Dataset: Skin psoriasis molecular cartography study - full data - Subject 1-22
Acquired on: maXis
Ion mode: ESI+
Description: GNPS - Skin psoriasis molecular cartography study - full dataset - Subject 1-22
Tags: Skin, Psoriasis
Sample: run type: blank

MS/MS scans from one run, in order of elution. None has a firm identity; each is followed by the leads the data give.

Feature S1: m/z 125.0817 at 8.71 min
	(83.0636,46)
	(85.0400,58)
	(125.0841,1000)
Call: Ion formula probably C5H9N4+. Possibly formed in the source.

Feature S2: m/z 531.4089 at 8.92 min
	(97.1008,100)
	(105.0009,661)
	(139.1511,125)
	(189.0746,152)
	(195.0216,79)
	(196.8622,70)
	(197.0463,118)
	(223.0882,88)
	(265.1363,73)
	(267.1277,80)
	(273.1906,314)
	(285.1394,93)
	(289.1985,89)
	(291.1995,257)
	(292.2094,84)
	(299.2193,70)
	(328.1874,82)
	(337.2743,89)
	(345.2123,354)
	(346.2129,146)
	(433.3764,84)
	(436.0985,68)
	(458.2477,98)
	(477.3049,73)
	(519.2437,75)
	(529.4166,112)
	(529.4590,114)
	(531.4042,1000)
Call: [M+H]+ of C30H58O5S; probably CCCCCCCCCCCCOC(=O)CCSCCC(=O)OCCCCCCC(O)CCCCC or a near isomer.

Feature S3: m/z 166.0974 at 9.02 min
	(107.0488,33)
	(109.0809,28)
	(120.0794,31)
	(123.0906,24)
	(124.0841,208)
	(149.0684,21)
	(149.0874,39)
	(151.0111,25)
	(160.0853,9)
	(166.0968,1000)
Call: Ion formula probably C8H12N3O+. This scan alone may not settle the call.

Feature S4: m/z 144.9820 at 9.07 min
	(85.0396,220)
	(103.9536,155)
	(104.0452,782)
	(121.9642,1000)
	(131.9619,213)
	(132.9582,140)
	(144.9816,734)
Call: Ion formula probably C5H2N2NaS+. This scan alone may not settle the call. Much of the strong signal is not assigned to this ion.

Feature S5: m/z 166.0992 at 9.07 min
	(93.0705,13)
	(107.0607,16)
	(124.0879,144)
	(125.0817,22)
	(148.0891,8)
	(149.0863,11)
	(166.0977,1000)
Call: Likely formula C8H11N3O ([M+H]+, ion C8H12N3O+).

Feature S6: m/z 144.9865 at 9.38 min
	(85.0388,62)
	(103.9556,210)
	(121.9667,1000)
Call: Likely inorganic or metal-containing ion. Estimated probability 0.80.

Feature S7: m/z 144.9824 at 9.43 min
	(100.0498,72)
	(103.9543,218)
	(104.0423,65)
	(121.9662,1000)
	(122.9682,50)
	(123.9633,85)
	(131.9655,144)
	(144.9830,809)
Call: Ion formula probably C5H2N2NaS+. This scan alone may not settle the call. Much of the strong signal is not assigned to this ion.

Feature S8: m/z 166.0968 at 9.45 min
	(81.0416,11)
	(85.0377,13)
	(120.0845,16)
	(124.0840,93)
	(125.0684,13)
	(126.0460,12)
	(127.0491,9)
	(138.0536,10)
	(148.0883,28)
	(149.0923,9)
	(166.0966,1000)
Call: Ion formula C8H12N3O+; adduct and structure open. This scan alone may not settle the call.

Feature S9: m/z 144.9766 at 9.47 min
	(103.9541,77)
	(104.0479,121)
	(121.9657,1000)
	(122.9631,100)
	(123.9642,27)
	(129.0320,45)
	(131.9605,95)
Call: Likely inorganic or metal-containing ion. This scan alone may not settle the call. Estimated probability 0.51.

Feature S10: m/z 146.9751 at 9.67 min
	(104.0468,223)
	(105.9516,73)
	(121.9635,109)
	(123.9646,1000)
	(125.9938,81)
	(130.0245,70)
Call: Likely inorganic or metal-containing ion. This scan alone may not settle the call. Estimated probability 0.59.

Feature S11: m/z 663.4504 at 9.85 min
	(117.0973,84)
	(118.0964,57)
	(125.0949,76) <C8H13O+>
	(174.9249,82)
	(199.0726,64)
	(207.0844,51)
	(217.1923,81)
	(251.0405,54)
	(296.2921,62)
	(327.0736,309)
	(328.0842,96)
	(363.1795,53)
	(383.1364,501)
	(384.1420,87)
	(439.2019,568) <C26H32O4P+>
	(440.1993,124)
	(494.2565,54)
	(495.2675,1000) <C30H40O4P+ (loss of C12H24)>
	(496.2638,157)
	(497.2662,93)
	(551.3265,565) <C34H48O4P+ (loss of C8H16)>
	(552.3206,139)
	(553.3302,76)
	(607.3911,245) <C38H56O4P+ (loss of C4H8)>
	(608.3905,210)
	(609.3879,70)
	(661.3257,62)
	(663.4560,645) <C42H64O4P+ (precursor)>
Call: [M+H]+ of C42H63O4P, probably Tris(2,4-di-tert-butylphenyl)phosphate, CC(C)(C)c1ccc(OP(=O)(Oc2ccc(C(C)(C)C)cc2C(C)(C)C)Oc2ccc(C(C)(C)C)cc2C(C)(C)C)c(C(C)(C)C)c1. Class: Organic phosphoric acids and derivatives. Estimated probability 0.80.
Candidates for C42H63O4P [M+H]+, with the chance of each: Tris(2,4-di-tert-butylphenyl)phosphate, CC(C)(C)c1ccc(OP(=O)(Oc2ccc(C(C)(C)C)cc2C(C)(C)C)Oc2ccc(C(C)(C)C)cc2C(C)(C)C)c(C(C)(C)C)c1 80% | other 20%

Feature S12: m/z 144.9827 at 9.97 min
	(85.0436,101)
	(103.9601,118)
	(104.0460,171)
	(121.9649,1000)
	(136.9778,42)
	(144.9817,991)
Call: Likely inorganic or metal-containing ion. Estimated probability 0.80.
